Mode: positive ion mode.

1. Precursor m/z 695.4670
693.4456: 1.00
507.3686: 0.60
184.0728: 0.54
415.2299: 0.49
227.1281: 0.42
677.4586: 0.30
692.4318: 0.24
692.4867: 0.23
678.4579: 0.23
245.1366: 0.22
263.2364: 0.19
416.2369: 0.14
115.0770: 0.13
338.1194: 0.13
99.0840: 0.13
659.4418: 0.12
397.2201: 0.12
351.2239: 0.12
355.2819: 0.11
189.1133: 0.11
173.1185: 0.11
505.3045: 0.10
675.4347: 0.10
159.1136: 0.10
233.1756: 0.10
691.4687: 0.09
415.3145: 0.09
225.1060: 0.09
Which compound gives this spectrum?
Mass differences fit H2O to 677.4586. Candidate ion formulas, none certain: C39H68O8P+ (score 0.49, explains 79%). Retention time: 439 s.

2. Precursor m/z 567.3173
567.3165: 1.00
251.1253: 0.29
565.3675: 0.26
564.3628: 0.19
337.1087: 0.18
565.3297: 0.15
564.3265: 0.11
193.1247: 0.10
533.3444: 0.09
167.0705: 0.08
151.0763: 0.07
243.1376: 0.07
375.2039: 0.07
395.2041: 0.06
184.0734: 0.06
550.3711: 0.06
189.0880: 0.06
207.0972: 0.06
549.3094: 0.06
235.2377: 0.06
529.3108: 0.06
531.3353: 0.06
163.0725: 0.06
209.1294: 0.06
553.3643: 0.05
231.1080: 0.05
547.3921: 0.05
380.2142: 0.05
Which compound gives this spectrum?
Mass differences fit H2O to 549.3094. Low-mass fragments fit 151.0763 C9H11O2+. Retention time: 333 s.

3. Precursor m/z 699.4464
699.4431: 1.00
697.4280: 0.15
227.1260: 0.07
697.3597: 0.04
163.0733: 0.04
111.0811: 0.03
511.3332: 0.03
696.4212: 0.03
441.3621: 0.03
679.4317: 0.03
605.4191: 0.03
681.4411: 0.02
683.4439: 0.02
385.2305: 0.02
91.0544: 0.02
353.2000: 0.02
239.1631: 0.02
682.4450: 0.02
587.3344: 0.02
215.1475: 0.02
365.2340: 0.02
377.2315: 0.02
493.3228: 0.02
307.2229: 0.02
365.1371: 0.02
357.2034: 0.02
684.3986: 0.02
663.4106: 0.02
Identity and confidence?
Low-mass fragments fit 111.0811 C7H11O+, 91.0544 C7H7+. Retention time: 374 s.

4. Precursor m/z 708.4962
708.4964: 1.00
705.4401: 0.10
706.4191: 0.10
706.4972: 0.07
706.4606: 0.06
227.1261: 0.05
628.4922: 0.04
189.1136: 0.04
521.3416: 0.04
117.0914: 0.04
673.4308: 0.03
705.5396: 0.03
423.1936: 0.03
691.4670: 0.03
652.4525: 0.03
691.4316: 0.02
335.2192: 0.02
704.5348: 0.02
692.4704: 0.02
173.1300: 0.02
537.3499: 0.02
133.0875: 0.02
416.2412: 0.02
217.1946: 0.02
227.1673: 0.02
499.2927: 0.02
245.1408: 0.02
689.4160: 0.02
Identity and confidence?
Mass differences fit NH3 to 691.4670. Retention time: 429 s.

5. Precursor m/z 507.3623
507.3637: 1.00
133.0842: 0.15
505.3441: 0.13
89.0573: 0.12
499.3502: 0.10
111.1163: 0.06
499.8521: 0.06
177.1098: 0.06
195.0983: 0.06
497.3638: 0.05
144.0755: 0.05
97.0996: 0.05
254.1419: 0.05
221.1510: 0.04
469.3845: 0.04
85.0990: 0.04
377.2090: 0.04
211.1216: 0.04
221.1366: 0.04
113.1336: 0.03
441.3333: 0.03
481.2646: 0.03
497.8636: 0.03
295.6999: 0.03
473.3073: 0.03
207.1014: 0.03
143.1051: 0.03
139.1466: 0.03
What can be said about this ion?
Low-mass fragments fit 144.0755 C5H10N3O2+, 113.1336 C8H17+, 111.1163 C8H15+. Retention time: 514 s.

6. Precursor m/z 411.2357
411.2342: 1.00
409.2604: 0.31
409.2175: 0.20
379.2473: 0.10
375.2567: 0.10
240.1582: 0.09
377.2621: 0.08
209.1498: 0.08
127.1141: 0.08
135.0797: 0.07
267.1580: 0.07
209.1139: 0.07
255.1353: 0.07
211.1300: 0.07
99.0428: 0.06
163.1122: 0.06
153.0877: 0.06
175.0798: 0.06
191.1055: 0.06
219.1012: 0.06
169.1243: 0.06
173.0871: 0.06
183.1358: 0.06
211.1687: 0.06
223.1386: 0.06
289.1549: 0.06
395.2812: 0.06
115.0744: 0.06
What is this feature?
No annotation. Retention time: 280 s.

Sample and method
Study organism: Homo sapiens
Instrument: maXis
Preparation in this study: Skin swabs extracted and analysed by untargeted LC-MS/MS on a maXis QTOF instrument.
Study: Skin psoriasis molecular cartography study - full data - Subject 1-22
Tags: Skin, Psoriasis
Accession: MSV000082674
